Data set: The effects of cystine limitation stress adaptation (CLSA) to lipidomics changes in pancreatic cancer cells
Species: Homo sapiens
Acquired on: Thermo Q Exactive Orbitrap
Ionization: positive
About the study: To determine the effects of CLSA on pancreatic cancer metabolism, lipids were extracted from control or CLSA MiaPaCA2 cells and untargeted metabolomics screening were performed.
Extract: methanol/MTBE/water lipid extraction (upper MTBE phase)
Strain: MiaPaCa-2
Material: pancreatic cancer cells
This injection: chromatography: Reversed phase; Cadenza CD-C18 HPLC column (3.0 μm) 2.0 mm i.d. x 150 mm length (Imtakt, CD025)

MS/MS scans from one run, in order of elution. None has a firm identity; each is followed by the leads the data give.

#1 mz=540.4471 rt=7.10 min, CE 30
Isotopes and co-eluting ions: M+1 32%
89.060 999
133.086 425
102.128 360
71.086 273 <C5H11+>
57.071 248 <C4H9+>
68.936 235
88.113 225
85.102 214 <C6H13+>
74.097 128
97.065 99 <C6H9O+>
177.112 98
73.065 94 <C4H9O+>
99.044 49 <C5H7O2+>
60.082 47
Result: Tentative composition C28H62NO8+. This spectrum alone may not be enough to confirm it.

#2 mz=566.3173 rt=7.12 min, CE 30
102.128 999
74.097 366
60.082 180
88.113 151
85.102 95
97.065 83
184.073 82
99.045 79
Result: Ranked ion formulas (unconfirmed): C26H48NO12+ (score 0.77, explains 79%). Assuming C26H48NO12+: assigned ions: 99.045 C5H7O2+, 97.065 C6H9O+, 85.102 C6H13+. The spectrum may be mixed.

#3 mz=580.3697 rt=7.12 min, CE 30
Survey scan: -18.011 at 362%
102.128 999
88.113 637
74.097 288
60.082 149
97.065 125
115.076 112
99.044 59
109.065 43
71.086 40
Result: Ranked ion formulas (unconfirmed): C28H54NO11+ (score 0.77, explains 83%). Assuming C28H54NO11+: fragment formulas: 115.076 C6H11O2+, 109.065 C7H9O+, 99.044 C5H7O2+, 97.065 C6H9O+, 71.086 C5H11+.

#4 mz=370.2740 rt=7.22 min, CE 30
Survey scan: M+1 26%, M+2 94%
105.070 999 <C8H9+>
102.128 754 <C6H16N+>
175.112 519 <C12H15O+>
88.113 374 <C5H14N+>
161.132 294 <C12H17+>
325.329 260
74.097 171 <C4H12N+>
60.082 114 <C3H10N+>
101.060 58 <C5H9O2+>
85.102 54 <C6H13+>
Result: Tentative composition C24H36NO2+.

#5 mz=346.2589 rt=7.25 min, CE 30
102.128 999 <C6H16N+>
74.097 484 <C4H12N+>
60.082 281 <C3H10N+>
88.113 167 <C5H14N+>
85.102 85 <C6H13+>
97.065 67 <C6H9O+>
113.060 55 <C6H9O2+>
99.045 54 <C5H7O2+>
Result: Tentative composition C18H36NO5+. The spectrum may be mixed.

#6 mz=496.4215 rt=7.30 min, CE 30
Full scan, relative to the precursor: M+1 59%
89.060 999
102.128 672
60.082 444
133.086 433
71.086 351 <C5H11+>
85.102 256 <C6H13+>
69.023 204
88.113 191
57.071 188 <C4H9+>
104.107 153
74.097 123
97.065 102 <C6H9O+>
184.073 83
73.065 81 <C4H9O+>
99.044 77 <C5H7O2+>
177.112 63
59.061 46
123.081 41 <C8H11O+>
Result: Tentative composition C26H58NO7+.

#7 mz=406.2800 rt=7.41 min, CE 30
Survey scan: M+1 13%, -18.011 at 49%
102.128 999 <C6H16N+>
88.113 180 <C5H14N+>
60.082 124 <C3H10N+>
85.102 95 <C6H13+>
74.097 63 <C4H12N+>
Result: Tentative composition C20H40NO7+. This ion alone may not settle the call.

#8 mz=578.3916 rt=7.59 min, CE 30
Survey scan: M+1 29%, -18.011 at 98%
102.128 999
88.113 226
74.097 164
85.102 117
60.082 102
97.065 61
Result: Fragments with one fitting formula: 102.128 C6H16N+, 97.065 C6H9O+, 88.113 C5H14N+, 85.102 C6H13+, 74.097 C4H12N+.

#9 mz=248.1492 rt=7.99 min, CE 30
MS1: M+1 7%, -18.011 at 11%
59.050 999 <C3H7O+>
74.097 873
101.060 859 <C5H9O2+>
71.050 834 <C4H7O+>
99.045 796 <C5H7O2+>
113.060 711 <C6H9O2+>
57.034 669 <C3H5O+>
97.065 661 <C6H9O+>
171.065 530 <C8H11O4+ (C3H11NO lost)>
60.082 489
123.081 448 <C8H11O+>
131.070 410 <C6H11O3+>
85.065 364 <C5H9O+>
111.044 314 <C6H7O2+>
111.081 262 <C7H11O+>
195.102 223 <C11H15O3+ (2 H2O + NH3 lost)>
55.055 196 <C4H7+>
137.096 175 <C9H13O+>
125.096 108 <C8H13O+>
61.029 97 <C2H5O2+>
121.101 92 <C9H13+>
73.065 87 <C4H9O+>
83.050 87 <C5H7O+>
57.071 81 <C4H9+>
67.055 80 <C5H7+>
89.060 75 <C4H9O2+>
171.102 75 <C9H15O3+ (C2H7NO2 lost)>
69.071 75 <C5H9+>
225.043 74
123.117 72 <C9H15+>
85.029 71 <C4H5O2+>
114.068 70
141.091 67 <C8H13O2+>
53.003 65 <C3HO+>
93.070 63 <C7H9+>
107.086 63 <C8H11+>
Result: Tentative composition C11H22NO5+.

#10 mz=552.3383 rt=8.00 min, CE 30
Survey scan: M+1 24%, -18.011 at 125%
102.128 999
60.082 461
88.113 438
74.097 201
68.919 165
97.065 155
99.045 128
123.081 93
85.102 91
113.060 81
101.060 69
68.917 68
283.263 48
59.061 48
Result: Fragments with one fitting formula: 123.081 C8H11O+, 113.060 C6H9O2+, 102.128 C6H16N+, 101.060 C5H9O2+, 99.045 C5H7O2+, 97.065 C6H9O+, 88.113 C5H14N+, 85.102 C6H13+, 74.097 C4H12N+.

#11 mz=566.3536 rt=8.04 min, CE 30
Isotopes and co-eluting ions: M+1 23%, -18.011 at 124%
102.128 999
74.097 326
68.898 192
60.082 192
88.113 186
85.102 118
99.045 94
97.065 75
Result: Ranked ion formulas (unconfirmed): C27H52NO11+ (score 0.75, explains 66%). Assuming C27H52NO11+: fragment formulas: 99.045 C5H7O2+, 97.065 C6H9O+, 85.102 C6H13+.

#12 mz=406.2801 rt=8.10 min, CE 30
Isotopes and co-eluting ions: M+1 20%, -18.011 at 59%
102.128 999 <C6H16N+>
88.113 189 <C5H14N+>
60.082 137 <C3H10N+>
391.225 97
85.102 86 <C6H13+>
74.097 61 <C4H12N+>
Result: Tentative composition C20H40NO7+. This ion alone may not settle the call.

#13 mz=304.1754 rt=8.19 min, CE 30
60.082 999
102.128 668
74.097 582
88.113 350
91.055 335 <C7H7+>
111.117 321 <C8H15+>
212.237 254
113.060 200 <C6H9O2+>
99.045 174 <C5H7O2+>
169.086 171 <C9H13O3+>
97.065 163 <C6H9O+>
123.081 143 <C8H11O+>
109.065 138 <C7H9O+>
127.076 121 <C7H11O2+>
101.060 113 <C5H9O2+>
69.071 111 <C5H9+>
69.061 100
111.081 95 <C7H11O+>
58.066 92
85.102 82 <C6H13+>
167.106 77 <C10H15O2+>
55.055 62 <C4H7+>
111.044 62 <C6H7O2+>
71.050 61 <C4H7O+>
139.112 58 <C9H15O+>
99.081 56 <C6H11O+>
125.060 55 <C7H9O2+>
121.101 54 <C9H13+>
103.039 53 <C4H7O3+>
123.117 53 <C9H15+>
251.128 51 <C14H19O4+ (2 H2O + NH3 lost)>
85.065 49 <C5H9O+>
57.034 49 <C3H5O+>
81.071 47 <C6H9+>
95.050 45 <C6H7O+>
115.076 44 <C6H11O2+>
Result: Tentative composition C14H26NO6+. The spectrum may be mixed.

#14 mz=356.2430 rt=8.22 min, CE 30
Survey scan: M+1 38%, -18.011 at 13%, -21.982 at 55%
102.128 999 <C6H16N+>
88.113 430 <C5H14N+>
74.097 274 <C4H12N+>
60.082 194 <C3H10N+>
85.102 79 <C6H13+>
95.086 44 <C7H11+>
Result: Tentative composition C19H34NO5+.
Possible structures for C19H30O5 [M+NH4]+ (probability): Dodecyl gallate, CCCCCCCCCCCCOC(=O)c1cc(O)c(O)c(O)c1: 18% | not listed: 82%

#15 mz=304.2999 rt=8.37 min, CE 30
304.300 999 <precursor>
60.082 283 <C3H10N+>
91.055 239 <C7H7+>
212.237 196 <C14H30N+ (C7H8 lost)>
102.128 196 <C6H16N+>
74.097 151 <C4H12N+>
88.113 98 <C5H14N+>
111.117 88 <C8H15+>
58.066 56 <C3H8N+>
169.086 45
99.045 39
113.060 37
97.065 37
109.065 31
123.081 28
101.060 27
69.071 25 <C5H9+>
127.076 24
111.081 22
85.102 22 <C6H13+>
71.050 19
167.107 19
59.050 17
125.060 16
55.055 16 <C4H7+>
111.044 15
85.029 15
81.071 15 <C6H9+>
57.034 15
95.086 15 <C7H11+>
121.101 14 <C9H13+>
139.112 13
141.091 13
67.055 12 <C5H7+>
83.050 12
57.071 12 <C4H9+>
Result: Likely Benzododecinium, CCCCCCCCCCCC[N+](C)(C)Cc1ccccc1 or a close isomer (C21H38N, [M]+). The spectrum may be mixed.
Possible structures for C21H38N [M]+ (probability): Benzododecinium, CCCCCCCCCCCC[N+](C)(C)Cc1ccccc1: 35% | not listed: 65%

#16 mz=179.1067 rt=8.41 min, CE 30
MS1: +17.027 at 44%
179.107 999 <precursor>
59.050 686 <C3H7O+>
137.096 630 <C9H13O+ (C2H2O lost)>
161.096 261 <C11H13O+ (H2O lost)>
73.029 196 <C3H5O2+>
133.101 141 <C10H13+ (CH2O2 lost)>
103.076 113 <C5H11O2+ (C6H4 lost)>
121.101 101 <C9H13+ (C2H2O2 lost)>
121.065 89 <C8H9O+ (C3H6O lost)>
95.086 85 <C7H11+ (C4H4O2 lost)>
137.060 72 <C8H9O2+ (C3H6 lost)>
123.081 49 <C8H11O+ (C3H4O lost)>
119.086 47 <C9H11+ (C2H4O2 lost)>
151.112 46 <C10H15O+ (CO lost)>
107.086 41 <C8H11+ (C3H4O2 lost)>
101.060 39 <C5H9O2+ (C6H6 lost)>
109.102 38 <C8H13+ (C3H2O2 lost)>
161.132 36
89.060 35
88.022 32
109.065 31 <C7H9O+ (C4H6O lost)>
Result: Ion C11H15O2+, likely [M+H]+ of C11H14O2; structure open.
